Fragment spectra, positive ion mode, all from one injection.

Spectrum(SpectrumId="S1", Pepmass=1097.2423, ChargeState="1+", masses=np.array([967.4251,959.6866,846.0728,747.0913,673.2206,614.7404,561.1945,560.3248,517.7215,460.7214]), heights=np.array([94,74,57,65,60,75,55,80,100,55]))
Tentative composition C50H49O28+. Another ion of the same compound would help confirm this. Much of the strong signal is not assigned to this ion. It comes off at 51.0 min. Energy setting: 35.

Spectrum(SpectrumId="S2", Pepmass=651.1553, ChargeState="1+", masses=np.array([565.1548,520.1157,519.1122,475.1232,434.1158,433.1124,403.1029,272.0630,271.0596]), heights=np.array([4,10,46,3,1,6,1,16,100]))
Fragments: 519.1122 C24H23O13+, 433.1124 C21H21O10+, 271.0596 C15H11O5+. Likely formula C29H30O17 ([M+H]+, ion C29H31O17+). Estimated probability 0.83. It comes off at 51.3 min. Energy setting: 35.

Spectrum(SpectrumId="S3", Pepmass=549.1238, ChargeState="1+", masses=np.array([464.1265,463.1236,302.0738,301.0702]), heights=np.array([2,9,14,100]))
Peaks explained: 463.1236 C22H23O11+, 301.0702 C16H13O6+. [M+H]+ of C25H24O14; probably Chrysoeriol 7-O-(6''-malonyl-glucoside), COc1cc(-c2cc(=O)c3c(O)cc(OC4OC(COC(=O)CC(=O)O)C(O)C(O)C4O)cc3o2)ccc1O or a near isomer. Estimated probability 0.85. It comes off at 51.3 min. Energy setting: 35.
Possible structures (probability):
Chrysoeriol 7-O-(6''-malonyl-glucoside), COc1cc(-c2cc(=O)c3c(O)cc(OC4OC(COC(=O)CC(=O)O)C(O)C(O)C4O)cc3o2)ccc1O as [M+H]+ 0.10
Peonidin 3-(6''-malonyl-glucoside), COc1cc(-c2[o+]c3cc(O)cc(O)c3cc2OC2OC(COC(=O)CC(=O)O)C(O)C(O)C2O)ccc1O as [M]+ 0.04
Luteolin 4'-methyl ether 7-(6''-malonylglucoside), COc1ccc(-c2cc(=O)c3c(O)cc(OC4OC(COC(=O)CC(=O)O)C(O)C(O)C4O)cc3o2)cc1O as [M+H]+ 0.04
other 0.82

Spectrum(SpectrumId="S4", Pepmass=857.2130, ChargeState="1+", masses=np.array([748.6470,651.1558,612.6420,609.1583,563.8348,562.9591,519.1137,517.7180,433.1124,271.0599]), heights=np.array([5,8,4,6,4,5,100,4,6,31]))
Fragments: 519.1137 C24H23O13+, 271.0599 C15H11O5+. Tentative composition C40H41O21+. Estimated probability 0.84. It comes off at 51.4 min. Energy setting: 35.
Possible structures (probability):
COc1cc(C=CC(=O)OCC2OC(Oc3cc4c(OC5OC(COC(=O)CC(=O)O)C(O)C(O)C5O)cc(=O)cc-4oc3-c3ccc(O)cc3)C(O)C(O)C2O)ccc1O as [M+H]+ 0.14
COc1cc(C=CC(O)=[O+]CC2OC(OC3=Cc4c(cc(O)cc4OC4OC(COC(=O)CC(=O)O)C(O)C(O)C4O)OC3=C3C=CC(=O)C=C3)C(O)C(O)C2O)ccc1O as [M]+ 0.04
other 0.82

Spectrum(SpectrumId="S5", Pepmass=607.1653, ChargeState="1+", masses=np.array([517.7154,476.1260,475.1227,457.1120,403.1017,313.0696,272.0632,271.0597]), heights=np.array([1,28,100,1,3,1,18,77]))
Assigned ions: 475.1227 C23H23O11+, 271.0597 C15H11O5+. Likely formula C28H30O15 ([M+H]+, ion C28H31O15+). Estimated probability 0.86. It comes off at 51.7 min. Energy setting: 35.

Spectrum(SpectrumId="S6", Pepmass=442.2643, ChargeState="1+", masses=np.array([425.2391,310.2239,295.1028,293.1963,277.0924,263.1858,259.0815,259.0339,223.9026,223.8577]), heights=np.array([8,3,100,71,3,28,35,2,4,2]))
Peaks explained: 425.2391 C19H37O10+, 293.1963 C14H29O6+, 263.1858 C13H27O5+. Tentative composition C19H40NO10+. Much of the strong signal is not assigned to this ion. It comes off at 51.9 min. Energy setting: 35.

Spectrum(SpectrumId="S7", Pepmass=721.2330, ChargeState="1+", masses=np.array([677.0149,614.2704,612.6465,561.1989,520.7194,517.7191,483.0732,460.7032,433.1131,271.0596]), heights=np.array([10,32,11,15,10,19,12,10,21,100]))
Fragments: 561.1989 C28H33O12+, 433.1131 C21H21O10+, 271.0596 C15H11O5+. Tentative composition C34H41O17+. Estimated probability 0.60. It comes off at 52.0 min. Energy setting: 35.

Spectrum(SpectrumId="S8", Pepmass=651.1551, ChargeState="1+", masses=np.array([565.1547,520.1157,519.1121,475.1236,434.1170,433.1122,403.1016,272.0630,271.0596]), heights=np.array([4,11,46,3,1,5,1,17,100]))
Likely formula C29H30O17 ([M+H]+, ion C29H31O17+). Estimated probability 0.83. It comes off at 52.3 min. Energy setting: 35.

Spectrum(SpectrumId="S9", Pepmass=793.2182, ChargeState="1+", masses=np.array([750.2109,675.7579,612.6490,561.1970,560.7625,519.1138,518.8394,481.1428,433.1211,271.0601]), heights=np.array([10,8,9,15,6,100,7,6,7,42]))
Fragment formulas: 561.1970 C28H33O12+, 519.1138 C24H23O13+, 271.0601 C15H11O5+. Tentative composition C36H41O20+. Estimated probability 0.53. It comes off at 52.5 min. Energy setting: 35.

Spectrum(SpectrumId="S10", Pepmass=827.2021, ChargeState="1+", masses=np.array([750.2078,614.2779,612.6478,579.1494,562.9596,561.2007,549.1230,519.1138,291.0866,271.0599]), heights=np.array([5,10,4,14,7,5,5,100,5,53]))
Fragments: 579.1494 C30H27O12+, 519.1138 C24H23O13+, 271.0599 C15H11O5+. Likely formula C39H38O20 ([M+H]+, ion C39H39O20+). Estimated probability 0.81. It comes off at 52.6 min. Energy setting: 35.
Possible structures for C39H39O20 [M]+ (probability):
Monodemalonylmonardaein, O=C(O)CC(=O)OCC1OC(Oc2cc(O)cc3[o+]c(-c4ccc(O)cc4)c(OC4OC(COC(=O)C=Cc5ccc(O)cc5)C(O)C(O)C4O)cc23)C(O)C(O)C1O 0.10
other 0.90

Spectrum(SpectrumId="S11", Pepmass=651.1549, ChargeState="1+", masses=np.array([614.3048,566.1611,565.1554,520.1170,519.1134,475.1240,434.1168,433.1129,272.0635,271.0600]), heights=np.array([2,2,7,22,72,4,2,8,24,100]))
Fragment formulas: 565.1554 C26H29O14+, 519.1134 C24H23O13+, 475.1240 C23H23O11+, 433.1129 C21H21O10+, 271.0600 C15H11O5+. Likely formula C29H30O17 ([M+H]+, ion C29H31O17+). Estimated probability 0.72. It comes off at 53.1 min. Energy setting: 35.

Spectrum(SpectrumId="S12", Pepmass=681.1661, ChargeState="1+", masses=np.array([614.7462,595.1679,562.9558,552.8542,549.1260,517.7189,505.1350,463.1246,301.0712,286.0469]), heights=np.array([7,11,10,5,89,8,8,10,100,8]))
Fragment formulas: 595.1679 C27H31O15+, 549.1260 C25H25O14+, 301.0712 C16H13O6+. Likely formula C30H32O18 ([M+H]+, ion C30H33O18+). Estimated probability 0.75. It comes off at 53.5 min. Energy setting: 35.

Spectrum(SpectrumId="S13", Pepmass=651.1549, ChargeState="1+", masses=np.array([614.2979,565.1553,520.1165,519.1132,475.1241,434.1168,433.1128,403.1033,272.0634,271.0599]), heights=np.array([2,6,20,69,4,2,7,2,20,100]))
Fragments: 519.1132 C24H23O13+, 271.0599 C15H11O5+. Likely formula C29H30O17 ([M+H]+, ion C29H31O17+). Estimated probability 0.72. It comes off at 54.1 min. Energy setting: 35.

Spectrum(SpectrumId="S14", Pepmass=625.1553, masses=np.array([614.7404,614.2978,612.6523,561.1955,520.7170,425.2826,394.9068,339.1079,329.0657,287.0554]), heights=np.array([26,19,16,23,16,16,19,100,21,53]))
Tentative composition C31H29O14+. It comes off at 54.2 min. Energy setting: 35.

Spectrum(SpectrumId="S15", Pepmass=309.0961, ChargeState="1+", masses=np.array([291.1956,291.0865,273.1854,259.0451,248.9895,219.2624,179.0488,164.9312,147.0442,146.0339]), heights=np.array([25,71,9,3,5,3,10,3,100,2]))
Fragment formulas: 291.0865 C15H15O6+, 179.0488 C13H7O+, 147.0442 C9H7O2+. Tentative composition C15H17O7+. Estimated probability 0.58. It comes off at 54.8 min. Energy setting: 35.

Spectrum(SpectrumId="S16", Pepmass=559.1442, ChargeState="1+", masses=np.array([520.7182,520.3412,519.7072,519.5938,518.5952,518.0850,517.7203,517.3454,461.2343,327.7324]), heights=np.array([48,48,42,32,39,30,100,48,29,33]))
No annotation. It comes off at 55.4 min. Energy setting: 35.

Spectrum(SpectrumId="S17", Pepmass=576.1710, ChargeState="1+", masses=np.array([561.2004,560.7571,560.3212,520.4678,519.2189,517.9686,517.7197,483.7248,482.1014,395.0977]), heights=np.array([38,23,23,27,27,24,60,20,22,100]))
Tentative composition C27H30NO13+. Much of the strong signal is not assigned to this ion. It comes off at 55.6 min. Energy setting: 35.

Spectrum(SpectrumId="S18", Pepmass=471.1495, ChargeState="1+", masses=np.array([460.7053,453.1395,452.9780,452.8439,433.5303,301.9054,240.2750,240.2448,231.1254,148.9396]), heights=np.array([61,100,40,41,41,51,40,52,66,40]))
Tentative composition C21H27O12+. Another ion of the same compound would help confirm this. Much of the strong signal is not assigned to this ion. It comes off at 55.9 min. Energy setting: 35.

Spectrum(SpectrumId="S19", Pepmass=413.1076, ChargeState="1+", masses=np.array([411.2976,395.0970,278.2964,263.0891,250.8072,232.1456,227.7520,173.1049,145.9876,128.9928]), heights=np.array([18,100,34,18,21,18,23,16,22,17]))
Mass differences fit H2O to 395.0970. It comes off at 56.5 min. Energy setting: 35.

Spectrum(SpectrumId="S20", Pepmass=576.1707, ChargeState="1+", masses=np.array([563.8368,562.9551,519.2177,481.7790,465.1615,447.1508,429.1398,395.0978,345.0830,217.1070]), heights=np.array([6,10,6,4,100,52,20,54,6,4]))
Main product ions: 429.1398 C19H25O11+, 395.0978 C18H19O10+, 345.0830 C14H17O10+, 217.1070 C10H17O5+. Tentative composition C27H30NO13+. Estimated probability 0.60. It comes off at 57.0 min. Energy setting: 35.

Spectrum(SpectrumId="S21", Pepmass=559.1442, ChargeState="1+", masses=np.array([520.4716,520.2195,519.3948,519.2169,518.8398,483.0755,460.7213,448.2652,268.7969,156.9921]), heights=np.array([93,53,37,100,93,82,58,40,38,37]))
Tentative composition C27H27O13+. This scan alone may not settle the call. Much of the strong signal is not assigned to this ion. It comes off at 57.1 min. Energy setting: 35.

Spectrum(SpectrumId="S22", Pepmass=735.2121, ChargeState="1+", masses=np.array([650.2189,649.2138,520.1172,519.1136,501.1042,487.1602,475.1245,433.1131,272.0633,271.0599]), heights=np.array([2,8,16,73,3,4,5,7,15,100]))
Tentative formulas, best first: C32H40NaO18+ (score 0.13, explains 90%). It comes off at 58.3 min. Energy setting: 35.

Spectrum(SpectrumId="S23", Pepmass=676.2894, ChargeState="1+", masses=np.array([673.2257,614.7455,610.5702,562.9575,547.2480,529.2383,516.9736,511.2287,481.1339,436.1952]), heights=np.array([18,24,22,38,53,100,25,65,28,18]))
Tentative formulas, best first: C41H42NO8+ (score 0.22, explains 50%). Mass differences fit C5H7NO3 to 547.2480. It comes off at 58.8 min. Energy setting: 35.

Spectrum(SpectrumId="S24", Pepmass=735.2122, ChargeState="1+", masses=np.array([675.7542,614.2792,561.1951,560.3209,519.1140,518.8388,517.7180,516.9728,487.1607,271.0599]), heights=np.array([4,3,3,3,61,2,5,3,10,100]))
Tentative formulas, best first: C34H39O18+ (score 0.83, explains 57%); C32H40NaO18+ (score 0.11, explains 60%). If right, neutral C34H38O18, [M+H]+. Under C34H39O18+: fragment formulas: 519.1140 C24H23O13+, 487.1607 C25H27O10+, 271.0599 C15H11O5+. It comes off at 58.9 min. Energy setting: 35.

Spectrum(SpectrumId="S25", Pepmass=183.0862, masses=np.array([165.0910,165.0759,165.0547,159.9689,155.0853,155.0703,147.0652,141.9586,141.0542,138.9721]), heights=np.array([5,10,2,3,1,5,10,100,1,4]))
Peaks explained: 165.0759 C6H13O5+, 147.0652 C6H11O4+. Ion formula C6H15O6+; adduct and structure open. Much of the strong signal is not assigned to this ion. It comes off at 59.5 min. Energy setting: 35.

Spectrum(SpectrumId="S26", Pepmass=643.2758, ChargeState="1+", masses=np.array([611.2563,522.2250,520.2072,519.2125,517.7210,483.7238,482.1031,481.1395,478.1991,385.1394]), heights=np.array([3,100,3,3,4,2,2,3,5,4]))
Tentative formulas, best first: C35H39N4O8+ (score 0.17, explains 58%). It comes off at 59.7 min. Energy setting: 35.

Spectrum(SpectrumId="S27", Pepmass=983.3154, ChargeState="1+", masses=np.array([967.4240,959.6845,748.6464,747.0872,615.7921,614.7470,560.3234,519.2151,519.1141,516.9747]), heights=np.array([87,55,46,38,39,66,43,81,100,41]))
Tentative composition C46H56NaO22+. Much of the strong signal is not assigned to this ion. It comes off at 59.8 min. Energy setting: 35.

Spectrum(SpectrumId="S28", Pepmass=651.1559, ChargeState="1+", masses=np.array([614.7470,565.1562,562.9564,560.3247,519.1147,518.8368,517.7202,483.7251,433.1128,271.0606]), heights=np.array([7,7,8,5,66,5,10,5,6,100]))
Tentative composition C29H31O17+. This spectrum alone may not be enough to confirm it. Estimated probability 0.84. It comes off at 60.2 min. Energy setting: 35.

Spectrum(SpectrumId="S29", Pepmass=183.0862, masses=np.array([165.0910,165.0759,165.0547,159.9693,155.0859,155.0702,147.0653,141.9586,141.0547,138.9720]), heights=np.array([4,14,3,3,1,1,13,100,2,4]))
Fragments: 165.0759 C6H13O5+, 147.0653 C6H11O4+. Ion formula C6H15O6+; adduct and structure open. Much of the strong signal is not assigned to this ion. It comes off at 60.7 min. Energy setting: 35.

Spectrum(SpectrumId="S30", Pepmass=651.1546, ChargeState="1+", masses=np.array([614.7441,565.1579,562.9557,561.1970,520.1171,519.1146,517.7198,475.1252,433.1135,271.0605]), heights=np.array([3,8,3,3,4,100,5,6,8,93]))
Peaks explained: 565.1579 C26H29O14+, 519.1146 C24H23O13+, 475.1252 C23H23O11+, 433.1135 C21H21O10+, 271.0605 C15H11O5+. Likely formula C29H30O17 ([M+H]+, ion C29H31O17+). Estimated probability 0.73. It comes off at 60.8 min. Energy setting: 35.

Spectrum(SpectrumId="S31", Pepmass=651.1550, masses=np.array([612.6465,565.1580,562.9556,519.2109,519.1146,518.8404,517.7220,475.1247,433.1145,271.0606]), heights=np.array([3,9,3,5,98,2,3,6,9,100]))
Assigned ions: 519.1146 C24H23O13+, 271.0606 C15H11O5+. Likely formula C29H30O17 ([M+H]+, ion C29H31O17+). Estimated probability 0.73. It comes off at 61.2 min. Energy setting: 35.

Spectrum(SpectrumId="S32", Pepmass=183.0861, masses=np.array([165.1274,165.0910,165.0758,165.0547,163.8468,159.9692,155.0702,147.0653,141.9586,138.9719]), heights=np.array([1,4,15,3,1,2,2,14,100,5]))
Main product ions: 165.0758 C6H13O5+, 147.0653 C6H11O4+. Ion formula C6H15O6+; adduct and structure open. Much of the strong signal is not assigned to this ion. It comes off at 61.5 min. Energy setting: 35.

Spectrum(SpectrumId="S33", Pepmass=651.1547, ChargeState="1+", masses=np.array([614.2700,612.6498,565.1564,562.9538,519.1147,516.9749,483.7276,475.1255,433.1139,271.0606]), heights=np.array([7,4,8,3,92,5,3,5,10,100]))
Fragment formulas: 519.1147 C24H23O13+, 271.0606 C15H11O5+. Likely formula C29H30O17 ([M+H]+, ion C29H31O17+). Estimated probability 0.72. It comes off at 64.3 min. Energy setting: 35.

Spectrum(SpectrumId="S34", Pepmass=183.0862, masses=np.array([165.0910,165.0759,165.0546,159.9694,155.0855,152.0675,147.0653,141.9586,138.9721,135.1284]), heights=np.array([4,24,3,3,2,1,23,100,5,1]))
Fragments: 165.0759 C6H13O5+, 147.0653 C6H11O4+. Ion formula C6H15O6+; adduct and structure open. Much of the strong signal is not assigned to this ion. It comes off at 64.8 min. Energy setting: 35.

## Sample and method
Listed for the study as a whole: Petroselinum crispum, blank sample
Acquired on: LTQ-FT (Thermo Fisher Scientific)
This injection: treatment: cultivation shelf grown; organism: Petroselinum crispum; tissue: shoot; cultivar: Paramount
Dataset: LC-MS analysis of parsley
